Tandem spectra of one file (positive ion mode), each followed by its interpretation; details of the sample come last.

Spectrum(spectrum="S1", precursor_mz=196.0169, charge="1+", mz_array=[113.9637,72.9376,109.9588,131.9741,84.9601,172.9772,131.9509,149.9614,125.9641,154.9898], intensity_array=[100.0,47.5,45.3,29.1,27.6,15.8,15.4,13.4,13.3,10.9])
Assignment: Likely inorganic or metal-containing ion. Estimated probability 0.80. Elutes at 364 s.

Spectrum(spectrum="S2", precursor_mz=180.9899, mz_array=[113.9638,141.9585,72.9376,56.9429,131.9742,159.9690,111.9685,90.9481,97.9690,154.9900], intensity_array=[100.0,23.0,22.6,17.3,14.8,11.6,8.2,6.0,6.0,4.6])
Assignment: Likely inorganic or metal-containing ion. Estimated probability 0.80. Elutes at 363 s.

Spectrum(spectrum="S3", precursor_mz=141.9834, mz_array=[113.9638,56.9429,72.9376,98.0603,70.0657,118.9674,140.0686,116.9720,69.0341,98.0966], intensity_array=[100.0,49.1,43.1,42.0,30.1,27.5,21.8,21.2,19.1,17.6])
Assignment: Likely inorganic or metal-containing ion. Estimated probability 0.80. Elutes at 369 s.

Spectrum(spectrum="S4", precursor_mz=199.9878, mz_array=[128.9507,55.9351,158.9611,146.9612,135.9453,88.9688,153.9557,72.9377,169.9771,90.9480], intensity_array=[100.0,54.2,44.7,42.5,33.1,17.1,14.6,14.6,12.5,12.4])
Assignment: Likely inorganic or metal-containing ion. Estimated probability 0.80. Elutes at 364 s.

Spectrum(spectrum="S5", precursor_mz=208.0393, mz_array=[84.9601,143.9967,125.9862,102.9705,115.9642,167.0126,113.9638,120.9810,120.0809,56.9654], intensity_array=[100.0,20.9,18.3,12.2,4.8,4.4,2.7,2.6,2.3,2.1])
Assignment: Probably not a sample metabolite as such: calcium adduct ion, CaC7H10N3O2+. Estimated probability 0.80. Elutes at 365 s.

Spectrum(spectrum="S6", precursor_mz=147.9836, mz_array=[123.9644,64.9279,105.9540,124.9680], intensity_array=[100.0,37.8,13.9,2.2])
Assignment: Likely inorganic or metal-containing ion. Estimated probability 0.80. Elutes at 365 s.

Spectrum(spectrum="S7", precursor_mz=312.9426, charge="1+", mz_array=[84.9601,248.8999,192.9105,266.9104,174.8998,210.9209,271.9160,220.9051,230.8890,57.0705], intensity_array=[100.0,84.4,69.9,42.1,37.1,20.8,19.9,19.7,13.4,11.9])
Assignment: Likely inorganic or metal-containing ion. Estimated probability 0.80. Elutes at 363 s.

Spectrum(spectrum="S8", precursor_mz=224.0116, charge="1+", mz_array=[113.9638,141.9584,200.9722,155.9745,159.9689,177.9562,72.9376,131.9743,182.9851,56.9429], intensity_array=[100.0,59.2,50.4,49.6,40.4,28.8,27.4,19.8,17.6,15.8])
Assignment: Likely inorganic or metal-containing ion. Estimated probability 0.80. Elutes at 363 s.

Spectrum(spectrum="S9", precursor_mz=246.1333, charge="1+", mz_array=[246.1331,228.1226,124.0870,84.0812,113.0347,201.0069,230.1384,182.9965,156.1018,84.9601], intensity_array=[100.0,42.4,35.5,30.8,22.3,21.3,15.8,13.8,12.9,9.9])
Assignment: Composition C11H20NO5+; not identified further. This scan alone may not settle the call. Estimated probability 0.95. Elutes at 368 s.
Assigned peaks: 84.0812 C5H10N+ (loss of C6H10O5); 156.1018 C8H14NO2+ (loss of C3H6O3); 228.1226 C11H18NO4+ (loss of H2O); 246.1331 C11H20NO5+ (precursor)

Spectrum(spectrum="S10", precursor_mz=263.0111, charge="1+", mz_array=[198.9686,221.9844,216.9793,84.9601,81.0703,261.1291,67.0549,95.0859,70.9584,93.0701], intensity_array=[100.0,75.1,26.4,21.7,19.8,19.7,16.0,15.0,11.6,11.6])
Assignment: Probably not a sample metabolite as such: iron adduct ion, FeC10H11N2O3+. Estimated probability 0.66. Elutes at 366 s.

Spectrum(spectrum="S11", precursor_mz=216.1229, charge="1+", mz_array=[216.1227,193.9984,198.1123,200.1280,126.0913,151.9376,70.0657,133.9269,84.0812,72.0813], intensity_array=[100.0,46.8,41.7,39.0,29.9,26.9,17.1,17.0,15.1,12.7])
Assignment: Composition C10H18NO4+; not identified further. Elutes at 364 s.

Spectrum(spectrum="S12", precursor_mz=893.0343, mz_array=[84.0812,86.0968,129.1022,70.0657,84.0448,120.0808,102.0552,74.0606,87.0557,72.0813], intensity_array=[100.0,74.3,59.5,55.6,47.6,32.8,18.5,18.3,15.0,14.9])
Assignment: By mass alone: 120.0808 C8H10N+, 102.0552 C4H8NO2+, 87.0557 C3H7N2O+, 86.0968 C5H12N+, 84.0812 C5H10N+, 84.0448 C4H6NO+, 74.0606 C3H8NO+, 72.0813 C4H10N+, 70.0657 C4H8N+. Elutes at 369 s.

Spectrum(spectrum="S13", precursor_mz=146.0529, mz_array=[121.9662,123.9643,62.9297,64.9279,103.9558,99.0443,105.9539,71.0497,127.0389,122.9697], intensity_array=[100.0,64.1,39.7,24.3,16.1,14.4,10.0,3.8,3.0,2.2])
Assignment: Tentative composition C6H9O4+. The selected precursor is its M+1 isotope peak. Elutes at 368 s.

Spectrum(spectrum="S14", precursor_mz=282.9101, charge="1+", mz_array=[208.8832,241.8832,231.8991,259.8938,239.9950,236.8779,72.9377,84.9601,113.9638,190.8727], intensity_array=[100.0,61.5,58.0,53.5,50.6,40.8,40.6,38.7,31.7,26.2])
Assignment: Likely inorganic or metal-containing ion. Estimated probability 0.80. Elutes at 365 s.

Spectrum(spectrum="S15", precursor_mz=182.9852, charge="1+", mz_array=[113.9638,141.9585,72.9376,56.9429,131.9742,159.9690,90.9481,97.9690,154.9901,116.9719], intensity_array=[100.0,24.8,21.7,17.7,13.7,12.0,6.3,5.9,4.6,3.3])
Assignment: Likely inorganic or metal-containing ion. Estimated probability 0.80. Elutes at 365 s.

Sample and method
Source: Mus musculus
Acquired on: Q Exactive Plus
Health: acute Chagas disease
Treatment: infected, benznidazole
Time: 17 days after infection
Method: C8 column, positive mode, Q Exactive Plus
Material: liver
Strain: C3H/HeJ
Dataset: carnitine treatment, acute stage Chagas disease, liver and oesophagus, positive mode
